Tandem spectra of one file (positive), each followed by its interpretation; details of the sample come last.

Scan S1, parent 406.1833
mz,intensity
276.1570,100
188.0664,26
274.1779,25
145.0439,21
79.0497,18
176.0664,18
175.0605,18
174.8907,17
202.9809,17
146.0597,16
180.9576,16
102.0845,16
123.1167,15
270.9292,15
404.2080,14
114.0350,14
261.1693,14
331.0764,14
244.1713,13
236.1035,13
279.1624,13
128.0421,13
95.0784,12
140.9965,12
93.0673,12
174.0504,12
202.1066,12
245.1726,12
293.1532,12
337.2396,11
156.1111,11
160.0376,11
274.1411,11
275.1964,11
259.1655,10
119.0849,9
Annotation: Losses from the precursor: C5H8O4 to 274.1411. Fragments with one fitting formula: 123.1167 C9H15+, 119.0849 C9H11+. Observed at 309 s.

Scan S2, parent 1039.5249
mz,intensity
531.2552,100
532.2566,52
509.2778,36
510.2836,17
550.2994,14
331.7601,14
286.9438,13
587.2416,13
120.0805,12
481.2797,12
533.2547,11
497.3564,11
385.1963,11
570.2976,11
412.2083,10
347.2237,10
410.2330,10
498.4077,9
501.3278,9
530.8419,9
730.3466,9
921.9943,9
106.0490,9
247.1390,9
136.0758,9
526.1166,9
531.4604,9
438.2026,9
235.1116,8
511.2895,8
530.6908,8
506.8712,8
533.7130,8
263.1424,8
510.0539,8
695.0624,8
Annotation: Fragments with one fitting formula: 120.0805 C8H10N+, 106.0490 C3H8NO3+. Observed at 335 s.

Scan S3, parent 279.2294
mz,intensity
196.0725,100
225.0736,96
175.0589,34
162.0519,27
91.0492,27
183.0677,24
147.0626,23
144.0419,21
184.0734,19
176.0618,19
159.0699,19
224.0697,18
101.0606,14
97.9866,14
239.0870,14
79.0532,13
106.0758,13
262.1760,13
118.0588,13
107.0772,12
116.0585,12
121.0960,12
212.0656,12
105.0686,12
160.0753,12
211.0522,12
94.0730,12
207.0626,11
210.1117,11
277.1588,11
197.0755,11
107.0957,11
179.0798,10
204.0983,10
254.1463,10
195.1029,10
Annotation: Fragments with one fitting formula: 101.0606 C5H9O2+. Observed at 355 s.

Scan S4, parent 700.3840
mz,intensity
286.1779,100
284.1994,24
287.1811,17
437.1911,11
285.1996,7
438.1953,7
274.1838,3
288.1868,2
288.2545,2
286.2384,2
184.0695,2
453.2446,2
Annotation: No confident match or formula. Observed at 368 s.

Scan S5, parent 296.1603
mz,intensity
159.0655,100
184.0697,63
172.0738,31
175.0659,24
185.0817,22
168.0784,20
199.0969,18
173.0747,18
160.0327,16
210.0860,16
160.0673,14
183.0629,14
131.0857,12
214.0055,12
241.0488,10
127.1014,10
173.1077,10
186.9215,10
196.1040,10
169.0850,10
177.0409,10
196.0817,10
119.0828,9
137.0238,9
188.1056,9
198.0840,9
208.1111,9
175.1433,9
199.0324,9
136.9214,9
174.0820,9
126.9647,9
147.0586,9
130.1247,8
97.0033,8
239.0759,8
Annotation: Fragments with one fitting formula: 131.0857 C10H11+. Candidate ion formulas, none certain: C14H22N3O4+ (62% of fragment height). Observed at 371 s.

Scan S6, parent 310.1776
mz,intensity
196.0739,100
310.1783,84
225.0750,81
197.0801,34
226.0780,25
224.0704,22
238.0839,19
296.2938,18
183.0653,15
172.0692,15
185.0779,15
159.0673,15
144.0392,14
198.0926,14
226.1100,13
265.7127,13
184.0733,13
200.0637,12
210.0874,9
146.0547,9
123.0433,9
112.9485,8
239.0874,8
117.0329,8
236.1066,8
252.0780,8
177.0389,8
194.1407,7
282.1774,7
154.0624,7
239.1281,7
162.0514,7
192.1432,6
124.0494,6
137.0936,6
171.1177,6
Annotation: Candidate ion formulas, none certain: C13H29NO5P+ (56% of fragment height). Observed at 407 s.

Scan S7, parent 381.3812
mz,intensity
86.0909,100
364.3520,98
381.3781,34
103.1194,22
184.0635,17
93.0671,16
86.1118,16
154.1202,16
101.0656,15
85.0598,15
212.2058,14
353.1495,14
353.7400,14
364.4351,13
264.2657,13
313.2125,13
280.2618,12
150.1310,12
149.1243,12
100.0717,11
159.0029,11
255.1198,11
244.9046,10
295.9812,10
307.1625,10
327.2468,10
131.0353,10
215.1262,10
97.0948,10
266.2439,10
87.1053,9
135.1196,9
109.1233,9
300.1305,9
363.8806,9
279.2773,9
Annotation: Losses from the precursor: NH3 to 364.3520. Observed at 442 s.

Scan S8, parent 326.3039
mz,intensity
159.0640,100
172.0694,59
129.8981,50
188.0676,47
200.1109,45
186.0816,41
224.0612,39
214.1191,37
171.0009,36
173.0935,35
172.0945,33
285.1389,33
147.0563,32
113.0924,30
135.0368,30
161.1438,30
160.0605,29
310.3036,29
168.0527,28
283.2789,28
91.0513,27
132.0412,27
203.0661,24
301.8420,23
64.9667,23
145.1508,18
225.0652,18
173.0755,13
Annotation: Ion formula probably C20H40NO2+. Some main peaks are unassigned, so the spectrum may be mixed. Observed at 486 s.

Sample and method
Source given for the study: Homo sapiens
Mass spectrometer: maXis
Preparation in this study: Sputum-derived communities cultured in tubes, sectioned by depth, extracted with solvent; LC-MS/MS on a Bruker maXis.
Material: sputum culture section
Treatment: untreated
Data set: 3D WinCF Tubes
Repository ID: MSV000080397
